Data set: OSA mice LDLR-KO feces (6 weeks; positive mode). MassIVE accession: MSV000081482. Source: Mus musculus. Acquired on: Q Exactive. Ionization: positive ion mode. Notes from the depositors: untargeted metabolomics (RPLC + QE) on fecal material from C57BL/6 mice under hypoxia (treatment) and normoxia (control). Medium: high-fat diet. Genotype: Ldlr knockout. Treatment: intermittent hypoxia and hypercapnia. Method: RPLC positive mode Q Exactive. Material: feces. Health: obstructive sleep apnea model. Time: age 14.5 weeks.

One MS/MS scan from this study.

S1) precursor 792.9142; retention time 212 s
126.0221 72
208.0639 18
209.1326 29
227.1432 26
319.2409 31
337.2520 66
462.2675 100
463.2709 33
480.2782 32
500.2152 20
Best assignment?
No formula scored well. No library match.
